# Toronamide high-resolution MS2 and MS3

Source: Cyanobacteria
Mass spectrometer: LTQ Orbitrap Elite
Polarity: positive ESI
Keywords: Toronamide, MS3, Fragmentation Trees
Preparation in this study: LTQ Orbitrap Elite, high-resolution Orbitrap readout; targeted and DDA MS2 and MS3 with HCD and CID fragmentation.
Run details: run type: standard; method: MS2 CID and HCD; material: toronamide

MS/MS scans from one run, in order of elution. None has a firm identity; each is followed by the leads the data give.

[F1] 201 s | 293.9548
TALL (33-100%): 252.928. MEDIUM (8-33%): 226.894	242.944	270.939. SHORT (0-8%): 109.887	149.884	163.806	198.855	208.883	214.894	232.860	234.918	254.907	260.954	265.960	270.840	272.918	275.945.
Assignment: Likely inorganic or metal-containing ion. Confidence 0.65.

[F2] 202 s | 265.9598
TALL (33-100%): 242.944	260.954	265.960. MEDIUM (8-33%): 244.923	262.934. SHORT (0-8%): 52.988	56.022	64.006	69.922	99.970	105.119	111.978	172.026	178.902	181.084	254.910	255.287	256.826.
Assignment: Likely inorganic or metal-containing ion. Confidence 0.65.

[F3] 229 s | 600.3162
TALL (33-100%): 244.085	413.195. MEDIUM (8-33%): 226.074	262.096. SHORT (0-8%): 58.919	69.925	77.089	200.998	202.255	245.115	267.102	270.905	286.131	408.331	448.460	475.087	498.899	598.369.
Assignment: Ranked ion formulas (unconfirmed): C28H51NNaO9S+, score 0.11.

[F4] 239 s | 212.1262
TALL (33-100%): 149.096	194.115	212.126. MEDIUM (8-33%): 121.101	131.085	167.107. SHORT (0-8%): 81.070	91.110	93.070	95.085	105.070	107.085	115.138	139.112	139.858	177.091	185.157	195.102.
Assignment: Neutral losses: H2O to 194.115. Small ions: 139.112 C9H15O+, 121.101 C9H13+, 107.085 C8H11+, 93.070 C7H9+, 81.070 C6H9+.

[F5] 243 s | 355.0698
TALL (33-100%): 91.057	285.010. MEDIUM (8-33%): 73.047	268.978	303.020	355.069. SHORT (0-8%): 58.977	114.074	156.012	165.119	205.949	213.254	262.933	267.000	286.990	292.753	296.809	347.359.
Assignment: Likely siloxane background ion. Confidence 0.95.

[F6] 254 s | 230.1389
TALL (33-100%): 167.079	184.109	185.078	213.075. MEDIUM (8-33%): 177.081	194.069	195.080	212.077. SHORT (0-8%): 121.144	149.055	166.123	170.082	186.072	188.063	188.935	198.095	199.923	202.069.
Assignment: Tentative composition C11H20NO4+. Some main peaks are unassigned, so the spectrum may be mixed.

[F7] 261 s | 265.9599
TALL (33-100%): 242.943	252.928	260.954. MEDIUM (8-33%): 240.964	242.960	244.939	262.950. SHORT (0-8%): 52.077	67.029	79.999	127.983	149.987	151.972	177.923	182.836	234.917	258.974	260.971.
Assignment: Likely inorganic or metal-containing ion. Confidence 0.65.

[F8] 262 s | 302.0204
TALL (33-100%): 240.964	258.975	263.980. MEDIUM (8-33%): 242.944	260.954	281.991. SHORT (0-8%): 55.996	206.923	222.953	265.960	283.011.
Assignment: Likely inorganic or metal-containing ion. Confidence 0.80.
